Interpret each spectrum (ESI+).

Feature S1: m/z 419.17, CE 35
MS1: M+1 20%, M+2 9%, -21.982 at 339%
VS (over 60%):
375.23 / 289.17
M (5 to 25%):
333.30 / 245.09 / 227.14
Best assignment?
Best ion formula, uncertain: C20H28NaO8+. The call may need more than this one scan. tR 21.5 min.

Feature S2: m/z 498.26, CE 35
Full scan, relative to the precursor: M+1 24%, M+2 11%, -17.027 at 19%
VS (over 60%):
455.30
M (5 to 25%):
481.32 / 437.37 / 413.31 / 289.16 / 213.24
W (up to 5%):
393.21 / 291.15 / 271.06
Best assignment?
Best ion formula, uncertain: C25H37N3NaO6+. The call may need more than this one scan. tR 21.3 min.

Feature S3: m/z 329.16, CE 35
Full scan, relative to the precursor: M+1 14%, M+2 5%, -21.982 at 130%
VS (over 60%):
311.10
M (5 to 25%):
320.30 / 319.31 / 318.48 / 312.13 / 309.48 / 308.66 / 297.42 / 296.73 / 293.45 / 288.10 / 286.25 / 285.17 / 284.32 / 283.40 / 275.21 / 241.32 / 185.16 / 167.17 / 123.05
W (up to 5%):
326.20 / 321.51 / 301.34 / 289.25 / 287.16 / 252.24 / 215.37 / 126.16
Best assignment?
Best ion formula, uncertain: C14H26NaO7+. The call may need more than this one scan. tR 21.0 min.

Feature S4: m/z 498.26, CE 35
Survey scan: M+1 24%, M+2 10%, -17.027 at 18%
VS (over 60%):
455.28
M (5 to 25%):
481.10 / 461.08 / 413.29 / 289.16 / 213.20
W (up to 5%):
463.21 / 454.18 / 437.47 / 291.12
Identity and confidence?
Best ion formula, uncertain: C25H37N3NaO6+. The call may need more than this one scan. tR 21.2 min.

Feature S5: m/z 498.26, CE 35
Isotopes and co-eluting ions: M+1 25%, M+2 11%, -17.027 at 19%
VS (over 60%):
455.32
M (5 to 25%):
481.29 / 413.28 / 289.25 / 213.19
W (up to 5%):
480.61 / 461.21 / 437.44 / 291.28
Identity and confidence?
Best ion formula, uncertain: C25H37N3NaO6+. The call may need more than this one scan. tR 21.3 min.

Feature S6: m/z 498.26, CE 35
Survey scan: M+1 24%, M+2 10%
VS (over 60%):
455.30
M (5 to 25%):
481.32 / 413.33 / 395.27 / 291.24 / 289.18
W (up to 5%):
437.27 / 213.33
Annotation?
Best ion formula, uncertain: C25H37N3NaO6+. The call may need more than this one scan. tR 21.4 min.

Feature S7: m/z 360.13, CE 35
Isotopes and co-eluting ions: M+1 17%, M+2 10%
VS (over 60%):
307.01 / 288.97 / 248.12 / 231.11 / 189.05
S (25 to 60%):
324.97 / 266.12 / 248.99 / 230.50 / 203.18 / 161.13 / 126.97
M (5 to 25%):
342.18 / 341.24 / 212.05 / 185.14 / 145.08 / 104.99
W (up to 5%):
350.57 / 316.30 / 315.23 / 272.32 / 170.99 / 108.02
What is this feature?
Best ion formula, uncertain: C15H22NO9+. The call may need more than this one scan. tR 21.7 min.

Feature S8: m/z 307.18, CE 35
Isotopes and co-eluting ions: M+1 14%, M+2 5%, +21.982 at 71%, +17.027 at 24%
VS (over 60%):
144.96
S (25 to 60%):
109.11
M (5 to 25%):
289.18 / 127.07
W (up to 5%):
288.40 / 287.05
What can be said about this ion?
Best ion formula, uncertain: C14H27O7+. The call may need more than this one scan. tR 21.0 min.

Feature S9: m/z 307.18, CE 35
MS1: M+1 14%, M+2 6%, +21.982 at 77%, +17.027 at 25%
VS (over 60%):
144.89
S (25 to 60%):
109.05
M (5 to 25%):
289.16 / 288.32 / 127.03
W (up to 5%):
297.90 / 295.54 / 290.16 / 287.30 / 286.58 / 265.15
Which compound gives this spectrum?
Best ion formula, uncertain: C14H27O7+. The call may need more than this one scan. tR 21.0 min.

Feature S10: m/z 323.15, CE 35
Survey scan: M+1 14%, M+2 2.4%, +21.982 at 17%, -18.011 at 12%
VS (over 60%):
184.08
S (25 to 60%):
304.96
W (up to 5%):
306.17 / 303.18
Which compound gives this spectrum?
Best ion formula, uncertain: C17H23O6+. The call may need more than this one scan. tR 22.0 min.

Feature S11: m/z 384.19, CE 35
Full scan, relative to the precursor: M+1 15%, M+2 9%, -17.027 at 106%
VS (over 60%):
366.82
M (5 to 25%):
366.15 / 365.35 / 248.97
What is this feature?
Best ion formula, uncertain: C16H26N5O6+. The call may need more than this one scan. tR 22.5 min.

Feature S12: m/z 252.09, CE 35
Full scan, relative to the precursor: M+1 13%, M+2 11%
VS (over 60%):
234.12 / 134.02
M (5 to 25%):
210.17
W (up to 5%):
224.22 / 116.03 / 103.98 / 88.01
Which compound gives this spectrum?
Best ion formula, uncertain: C12H14NO5+. The call may need more than this one scan. tR 21.9 min.

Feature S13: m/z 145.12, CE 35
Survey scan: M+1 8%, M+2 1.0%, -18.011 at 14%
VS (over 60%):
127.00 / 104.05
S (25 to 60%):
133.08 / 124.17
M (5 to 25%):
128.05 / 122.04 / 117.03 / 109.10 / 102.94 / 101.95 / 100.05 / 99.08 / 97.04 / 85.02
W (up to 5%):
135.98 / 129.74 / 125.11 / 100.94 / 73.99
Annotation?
Best ion formula, uncertain: C8H17O2+. The call may need more than this one scan. tR 21.0 min.

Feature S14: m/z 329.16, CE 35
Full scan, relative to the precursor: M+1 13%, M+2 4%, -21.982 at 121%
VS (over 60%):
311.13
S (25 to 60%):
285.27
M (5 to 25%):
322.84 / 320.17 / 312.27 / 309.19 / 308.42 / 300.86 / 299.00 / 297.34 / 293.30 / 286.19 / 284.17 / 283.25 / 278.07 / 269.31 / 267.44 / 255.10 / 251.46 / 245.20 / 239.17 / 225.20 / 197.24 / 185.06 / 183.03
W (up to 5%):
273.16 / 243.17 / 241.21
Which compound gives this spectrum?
Best ion formula, uncertain: C14H26NaO7+. The call may need more than this one scan. tR 21.1 min.

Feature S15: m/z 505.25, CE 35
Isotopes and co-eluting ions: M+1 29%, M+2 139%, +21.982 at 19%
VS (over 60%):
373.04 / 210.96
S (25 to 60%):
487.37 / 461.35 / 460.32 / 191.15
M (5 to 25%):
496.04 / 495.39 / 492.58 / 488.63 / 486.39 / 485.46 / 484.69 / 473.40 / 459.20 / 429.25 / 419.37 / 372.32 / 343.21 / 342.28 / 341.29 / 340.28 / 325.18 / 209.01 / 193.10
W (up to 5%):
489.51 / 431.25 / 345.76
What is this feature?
Best ion formula, uncertain: C22H43NaO9P+. The call may need more than this one scan. tR 22.3 min.

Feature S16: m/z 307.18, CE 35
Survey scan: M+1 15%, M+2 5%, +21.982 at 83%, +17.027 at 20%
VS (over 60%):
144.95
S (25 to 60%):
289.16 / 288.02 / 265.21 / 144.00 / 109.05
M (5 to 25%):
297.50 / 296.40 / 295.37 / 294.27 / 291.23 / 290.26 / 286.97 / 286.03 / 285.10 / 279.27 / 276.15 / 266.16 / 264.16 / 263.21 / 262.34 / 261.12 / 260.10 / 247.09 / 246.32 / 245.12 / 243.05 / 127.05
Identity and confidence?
Best ion formula, uncertain: C14H27O7+. The call may need more than this one scan. tR 21.1 min.

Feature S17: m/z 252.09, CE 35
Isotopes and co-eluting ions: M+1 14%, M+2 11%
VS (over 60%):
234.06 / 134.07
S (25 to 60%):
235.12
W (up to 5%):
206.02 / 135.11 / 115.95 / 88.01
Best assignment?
Best ion formula, uncertain: C12H14NO5+. The call may need more than this one scan. tR 21.8 min.

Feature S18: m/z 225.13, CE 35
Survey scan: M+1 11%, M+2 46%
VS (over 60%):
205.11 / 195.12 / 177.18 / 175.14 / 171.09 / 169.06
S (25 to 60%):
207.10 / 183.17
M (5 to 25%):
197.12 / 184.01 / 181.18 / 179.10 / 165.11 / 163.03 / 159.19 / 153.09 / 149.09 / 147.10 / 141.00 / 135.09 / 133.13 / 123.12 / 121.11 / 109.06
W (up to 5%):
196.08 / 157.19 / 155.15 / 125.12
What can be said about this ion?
Best ion formula, uncertain: C16H17O+. The call may need more than this one scan. tR 21.8 min.

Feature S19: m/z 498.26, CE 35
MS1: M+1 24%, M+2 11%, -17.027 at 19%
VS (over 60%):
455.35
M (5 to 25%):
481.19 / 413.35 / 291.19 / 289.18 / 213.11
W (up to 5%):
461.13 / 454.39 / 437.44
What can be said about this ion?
Best ion formula, uncertain: C25H37N3NaO6+. The call may need more than this one scan. tR 21.3 min.

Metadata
Listed for the study as a whole: Medicago truncatula, blank sample
Instrument: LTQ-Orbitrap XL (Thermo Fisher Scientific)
This injection: organism: Medicago truncatula; tissue: shoot; treatment: 18O-labeled; cultivar: Jemalong A17
Title: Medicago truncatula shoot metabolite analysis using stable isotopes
